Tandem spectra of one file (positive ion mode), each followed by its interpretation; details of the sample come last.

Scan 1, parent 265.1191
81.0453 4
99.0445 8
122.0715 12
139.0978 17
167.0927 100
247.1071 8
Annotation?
Low-mass fragments fit 139.0978 C6H11N4+, 122.0715 C6H8N3+, 99.0445 C5H7O2+. Formula: undetermined. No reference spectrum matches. RT 1.4 min.

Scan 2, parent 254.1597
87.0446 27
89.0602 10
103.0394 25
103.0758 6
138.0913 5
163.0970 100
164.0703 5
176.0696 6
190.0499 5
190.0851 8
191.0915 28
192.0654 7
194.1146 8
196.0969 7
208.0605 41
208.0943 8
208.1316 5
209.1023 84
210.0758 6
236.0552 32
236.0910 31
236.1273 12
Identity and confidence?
Ion C10H24NO6+, likely [M+NH4]+ of C10H20O6; structure open. Confidence 0.78. RT 1.7 min.
Annotated peaks: 209.1023: C8H17O6+; 191.0915: C8H15O5+; 163.0970: C7H15O4+; 103.0758: C5H11O2+; 103.0394: C4H7O3+; 89.0602: C4H9O2+; 87.0446: C4H7O2+

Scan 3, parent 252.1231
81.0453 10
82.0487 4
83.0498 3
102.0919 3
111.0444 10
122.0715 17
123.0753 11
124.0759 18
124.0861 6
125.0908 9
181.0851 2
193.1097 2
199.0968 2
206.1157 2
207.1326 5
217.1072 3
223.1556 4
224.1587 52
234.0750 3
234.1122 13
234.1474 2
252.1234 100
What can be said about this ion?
Ion formula C13H18NO4+; adduct and structure open. A better scan would help confirm this. RT 1.3 min.

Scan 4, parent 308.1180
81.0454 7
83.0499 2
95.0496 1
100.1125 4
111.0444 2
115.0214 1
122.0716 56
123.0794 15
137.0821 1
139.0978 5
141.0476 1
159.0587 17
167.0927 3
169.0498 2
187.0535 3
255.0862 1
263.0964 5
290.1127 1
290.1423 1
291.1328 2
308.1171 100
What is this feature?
Best ion formula, uncertain: C13H18N5O2S+. A better scan would help confirm this. Confidence 0.87. RT 1.4 min.
Annotated peaks: 308.1171: C13H18N5O2S+ precursor; 263.0964: C12H15N4OS+; 187.0535: C7H11N2O2S+; 167.0927: C7H11N4O+; 159.0587: C6H11N2OS+; 139.0978: C6H11N4+; 122.0716: C6H8N3+; 100.1125: C6H14N+; 81.0454: C4H5N2+

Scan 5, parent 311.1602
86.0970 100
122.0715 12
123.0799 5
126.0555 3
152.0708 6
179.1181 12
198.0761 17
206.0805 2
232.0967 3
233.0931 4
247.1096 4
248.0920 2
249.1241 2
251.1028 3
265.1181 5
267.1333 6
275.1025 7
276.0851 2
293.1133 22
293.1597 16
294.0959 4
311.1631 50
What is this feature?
Neutral losses: C5H8O4 to 179.1181. Low-mass fragments fit 152.0708 C8H10NO2+, 122.0715 C6H8N3+. Formula: undetermined. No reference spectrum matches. RT 1.5 min.

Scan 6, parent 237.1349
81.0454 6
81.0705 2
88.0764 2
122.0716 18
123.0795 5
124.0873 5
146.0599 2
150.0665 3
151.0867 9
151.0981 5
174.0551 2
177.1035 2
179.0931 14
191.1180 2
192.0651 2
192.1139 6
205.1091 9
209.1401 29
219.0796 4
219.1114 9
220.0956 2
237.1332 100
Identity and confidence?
Best ion formula, uncertain: C11H17N4O2+. This spectrum alone may not be enough to confirm it. Confidence 0.81. RT 1.5 min.
Possible structures for C11H16N4O2 [M+H]+ (probability): CC(=O)C(C)N(C=O)Cc1cnc(C)nc1N (in silico) (0.11); CC(=CCO)N(C=O)Cc1cnc(C)nc1N (in silico) (0.03); other (0.86)
Annotated peaks: 237.1332: C11H17N4O2+ precursor; 209.1401: C10H17N4O+; 205.1091: C10H13N4O+; 192.1139: C10H14N3O+; 179.0931: C8H11N4O+; 151.0981: C7H11N4+; 151.0867: C8H11N2O+; 150.0665: C7H8N3O+; 146.0599: C9H8NO+; 124.0873: C6H10N3+; 122.0716: C6H8N3+; 88.0764: C4H10NO+; 81.0705: C6H9+; 81.0454: C4H5N2+

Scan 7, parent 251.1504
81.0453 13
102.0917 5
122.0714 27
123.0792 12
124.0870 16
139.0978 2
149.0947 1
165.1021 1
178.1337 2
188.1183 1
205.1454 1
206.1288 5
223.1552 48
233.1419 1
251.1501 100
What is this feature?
Ion C12H19N4O2+, likely [M+H]+ of C12H18N4O2; structure open. Class: Diazines. Confidence 0.77. RT 1.4 min.
Possible structures for C12H18N4O2 [M+H]+ (probability): CC(=CCCO)N(C=O)Cc1cnc(C)nc1N (0.30); CCC(=O)C(C)N(C=O)Cc1cnc(C)nc1N (in silico) (0.06); other (0.64)
Annotated peaks: 251.1501: C12H19N4O2+ precursor; 223.1552: C11H19N4O+; 206.1288: C11H16N3O+; 139.0978: C6H11N4+; 124.0870: C6H10N3+; 122.0714: C6H8N3+; 102.0917: C5H12NO+; 81.0453: C4H5N2+

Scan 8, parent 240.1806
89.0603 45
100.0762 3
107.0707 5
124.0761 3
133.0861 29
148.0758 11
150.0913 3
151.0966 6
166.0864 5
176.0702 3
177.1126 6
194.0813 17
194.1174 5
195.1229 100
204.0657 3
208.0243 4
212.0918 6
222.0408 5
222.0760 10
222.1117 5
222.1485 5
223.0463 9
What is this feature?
Ion C10H26NO5+, likely [M+NH4]+ of C10H22O5; structure open. A better scan would help confirm this. Confidence 0.76. RT 1.4 min.
Annotated peaks: 195.1229: C8H19O5+; 177.1126: C8H17O4+; 151.0966: C6H15O4+; 107.0707: C4H11O3+; 89.0603: C4H9O2+

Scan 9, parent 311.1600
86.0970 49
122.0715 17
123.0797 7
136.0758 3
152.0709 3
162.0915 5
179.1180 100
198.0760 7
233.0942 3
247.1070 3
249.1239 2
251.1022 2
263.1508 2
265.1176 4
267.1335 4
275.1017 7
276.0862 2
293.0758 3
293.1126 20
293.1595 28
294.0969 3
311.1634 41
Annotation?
Best ion formula, uncertain: C15H23N2O5+. This spectrum alone may not be enough to confirm it. Confidence 0.74. RT 1.7 min.
Annotated peaks: 311.1634: C15H23N2O5+ precursor; 198.0760: C9H12NO4+; 179.1180: C10H15N2O+; 162.0915: C10H12NO+; 86.0970: C5H12N+

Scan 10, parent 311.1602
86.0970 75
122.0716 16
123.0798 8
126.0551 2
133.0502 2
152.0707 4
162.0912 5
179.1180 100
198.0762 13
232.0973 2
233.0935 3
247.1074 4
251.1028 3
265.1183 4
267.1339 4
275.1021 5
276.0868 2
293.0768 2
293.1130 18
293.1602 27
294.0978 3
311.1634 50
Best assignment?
Best ion formula, uncertain: C15H23N2O5+. This spectrum alone may not be enough to confirm it. Confidence 0.74. RT 1.6 min.
Annotated peaks: 311.1634: C15H23N2O5+ precursor; 265.1183: C13H17N2O4+; 247.1074: C13H15N2O3+; 198.0762: C9H12NO4+; 179.1180: C10H15N2O+; 162.0912: C10H12NO+; 152.0707: C8H10NO2+; 86.0970: C5H12N+

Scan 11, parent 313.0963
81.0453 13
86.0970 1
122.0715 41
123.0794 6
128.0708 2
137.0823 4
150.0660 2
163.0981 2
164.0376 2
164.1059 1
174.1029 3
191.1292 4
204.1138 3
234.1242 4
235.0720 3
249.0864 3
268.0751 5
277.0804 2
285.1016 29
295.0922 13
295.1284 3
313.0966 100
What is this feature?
Neutral losses: CO to 285.1016, CH3NO to 268.0751. Low-mass fragments fit 174.1029 C10H12N3+, 163.0981 C8H11N4+, 137.0823 C6H9N4+, 128.0708 C6H10NO2+, 122.0715 C6H8N3+. Formula: undetermined. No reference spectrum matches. RT 1.7 min.

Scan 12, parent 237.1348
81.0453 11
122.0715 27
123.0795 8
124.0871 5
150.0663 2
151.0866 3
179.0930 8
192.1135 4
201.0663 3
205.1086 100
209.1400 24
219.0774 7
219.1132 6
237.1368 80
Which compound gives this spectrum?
Neutral losses: CO to 209.1400, CH4O to 205.1086. Candidate ion formulas, none certain: C11H17N4O2+ (score 0.58, explains 71%). Assuming C11H17N4O2+: fragments: 209.1400 C10H17N4O+, 205.1086 C10H13N4O+, 179.0930 C8H11N4O+, 124.0871 C6H10N3+, 122.0715 C6H8N3+, 81.0453 C4H5N2+. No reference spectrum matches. RT 1.3 min.

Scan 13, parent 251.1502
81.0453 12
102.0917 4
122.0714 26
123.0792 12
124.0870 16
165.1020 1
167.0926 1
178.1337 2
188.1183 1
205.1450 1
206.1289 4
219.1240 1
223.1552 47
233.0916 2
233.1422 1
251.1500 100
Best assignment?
Ion C12H19N4O2+, likely [M+H]+ of C12H18N4O2; structure open. Class: Diazines. Confidence 0.77. RT 1.6 min.
Possible structures for C12H18N4O2 [M+H]+ (probability): CC(=CCCO)N(C=O)Cc1cnc(C)nc1N (0.30); CCC(=O)C(C)N(C=O)Cc1cnc(C)nc1N (in silico) (0.06); other (0.64)
Annotated peaks: 251.1500: C12H19N4O2+ precursor; 223.1552: C11H19N4O+; 206.1289: C11H16N3O+; 124.0870: C6H10N3+; 122.0714: C6H8N3+; 102.0917: C5H12NO+; 81.0453: C4H5N2+

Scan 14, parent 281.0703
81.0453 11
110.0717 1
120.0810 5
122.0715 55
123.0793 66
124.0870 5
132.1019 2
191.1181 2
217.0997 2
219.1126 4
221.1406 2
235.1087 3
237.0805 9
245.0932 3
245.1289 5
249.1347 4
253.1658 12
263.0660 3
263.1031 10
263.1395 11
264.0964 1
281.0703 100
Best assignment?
Best ion formula, uncertain: C11H13N4O3S+. Confidence 0.90. RT 1.5 min.
Annotated peaks: 281.0703: C11H13N4O3S+ precursor; 237.0805: C10H13N4OS+; 124.0870: C6H10N3+; 122.0715: C6H8N3+; 120.0810: C8H10N+; 81.0453: C4H5N2+

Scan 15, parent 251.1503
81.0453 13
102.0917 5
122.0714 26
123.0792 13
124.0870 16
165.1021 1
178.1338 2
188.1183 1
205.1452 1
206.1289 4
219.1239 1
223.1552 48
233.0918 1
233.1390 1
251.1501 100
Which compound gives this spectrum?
Ion C12H19N4O2+, likely [M+H]+ of C12H18N4O2; structure open. Class: Diazines. Confidence 0.74. RT 1.5 min.
Possible structures for C12H18N4O2 [M+H]+ (probability): CC(=CCCO)N(C=O)Cc1cnc(C)nc1N (0.19); CCC(=O)C(C)N(C=O)Cc1cnc(C)nc1N (in silico) (0.09); other (0.72)
Annotated peaks: 251.1501: C12H19N4O2+ precursor; 223.1552: C11H19N4O+; 206.1289: C11H16N3O+; 124.0870: C6H10N3+; 122.0714: C6H8N3+; 102.0917: C5H12NO+; 81.0453: C4H5N2+

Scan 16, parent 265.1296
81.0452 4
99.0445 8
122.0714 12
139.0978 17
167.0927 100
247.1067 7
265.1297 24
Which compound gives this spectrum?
Ion C12H17N4O3+, likely [M+H]+ of C12H16N4O3; structure open. Confidence 0.75. RT 1.3 min.
Annotated peaks: 265.1297: C12H17N4O3+ precursor; 167.0927: C7H11N4O+; 139.0978: C6H11N4+; 122.0714: C6H8N3+; 99.0445: C5H7O2+

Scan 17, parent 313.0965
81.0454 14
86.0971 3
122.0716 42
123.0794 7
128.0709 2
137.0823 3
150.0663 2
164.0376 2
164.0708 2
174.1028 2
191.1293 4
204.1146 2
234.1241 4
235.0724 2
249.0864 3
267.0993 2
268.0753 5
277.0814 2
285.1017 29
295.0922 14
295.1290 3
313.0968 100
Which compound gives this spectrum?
Neutral losses: CO to 285.1017, CH3NO to 268.0753. Low-mass fragments fit 174.1028 C10H12N3+, 137.0823 C6H9N4+, 128.0709 C6H10NO2+, 122.0716 C6H8N3+. Formula: undetermined. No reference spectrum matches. RT 1.4 min.

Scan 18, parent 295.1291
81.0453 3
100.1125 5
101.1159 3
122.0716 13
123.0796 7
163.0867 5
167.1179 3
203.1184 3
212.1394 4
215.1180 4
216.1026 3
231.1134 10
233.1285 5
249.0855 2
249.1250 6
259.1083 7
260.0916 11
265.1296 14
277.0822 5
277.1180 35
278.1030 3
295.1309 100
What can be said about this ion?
Neutral losses: H2O to 277.1180, H2O + NH3 to 260.0916, 2 H2O to 259.1083, CH2O2 + H2O to 231.1134. Low-mass fragments fit 167.1179 C9H15N2O+, 122.0716 C6H8N3+, 100.1125 C6H14N+. Formula: undetermined. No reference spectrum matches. RT 1.4 min.

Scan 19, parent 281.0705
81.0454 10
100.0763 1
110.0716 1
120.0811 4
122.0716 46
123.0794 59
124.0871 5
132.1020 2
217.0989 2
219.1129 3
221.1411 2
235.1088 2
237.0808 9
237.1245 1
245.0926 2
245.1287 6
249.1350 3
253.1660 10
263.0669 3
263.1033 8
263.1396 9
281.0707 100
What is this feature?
Best ion formula, uncertain: C11H13N4O3S+. Confidence 0.90. RT 1.4 min.
Annotated peaks: 281.0707: C11H13N4O3S+ precursor; 237.0808: C10H13N4OS+; 124.0871: C6H10N3+; 122.0716: C6H8N3+; 120.0811: C8H10N+; 81.0454: C4H5N2+

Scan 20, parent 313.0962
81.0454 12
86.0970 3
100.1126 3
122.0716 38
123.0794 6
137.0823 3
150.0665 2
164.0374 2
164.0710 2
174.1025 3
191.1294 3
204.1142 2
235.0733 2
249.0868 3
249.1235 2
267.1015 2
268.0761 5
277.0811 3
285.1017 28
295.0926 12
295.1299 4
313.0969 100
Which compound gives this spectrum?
Neutral losses: CO to 285.1017. Low-mass fragments fit 174.1025 C10H12N3+, 137.0823 C6H9N4+, 122.0716 C6H8N3+. Formula: undetermined. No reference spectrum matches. RT 1.4 min.

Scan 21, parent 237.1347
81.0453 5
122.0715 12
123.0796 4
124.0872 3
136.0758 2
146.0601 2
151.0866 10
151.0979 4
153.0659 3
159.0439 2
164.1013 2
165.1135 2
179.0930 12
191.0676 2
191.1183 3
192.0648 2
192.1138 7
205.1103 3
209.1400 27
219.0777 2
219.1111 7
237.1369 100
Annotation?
Neutral losses: CO to 209.1400, CH3NO to 192.1138. Low-mass fragments fit 165.1135 C8H13N4+, 153.0659 C7H9N2O2+, 151.0979 C7H11N4+, 151.0866 C8H11N2O+, 136.0758 C8H10NO+, 124.0872 C6H10N3+, 122.0715 C6H8N3+. Candidate ion formulas, none certain: C11H17N4O2+ (score 0.35, explains 65%). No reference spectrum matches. RT 1.6 min.

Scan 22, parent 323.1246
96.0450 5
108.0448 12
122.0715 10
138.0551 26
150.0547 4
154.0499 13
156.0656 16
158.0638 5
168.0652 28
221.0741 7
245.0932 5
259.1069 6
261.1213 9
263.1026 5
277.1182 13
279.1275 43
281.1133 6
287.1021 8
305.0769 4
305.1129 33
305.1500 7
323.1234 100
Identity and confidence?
Ion formula C15H19N2O6+; adduct and structure open. A better scan would help confirm this. Confidence 0.92. RT 1.6 min.
Annotated peaks: 323.1234: C15H19N2O6+ precursor; 305.1129: C15H17N2O5+; 287.1021: C15H15N2O4+; 281.1133: C13H17N2O5+; 277.1182: C14H17N2O4+; 263.1026: C13H15N2O4+; 259.1069: C14H15N2O3+; 168.0652: C8H10NO3+; 156.0656: C7H10NO3+; 154.0499: C7H8NO3+; 150.0547: C8H8NO2+; 138.0551: C7H8NO2+; 108.0448: C6H6NO+; 96.0450: C5H6NO+

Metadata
Source given for the study: Bacillariophyta
MS platform: Q Exactive
Preparation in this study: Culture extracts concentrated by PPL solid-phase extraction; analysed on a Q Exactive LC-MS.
Sample metadata: extract: PPL solid-phase extraction
Data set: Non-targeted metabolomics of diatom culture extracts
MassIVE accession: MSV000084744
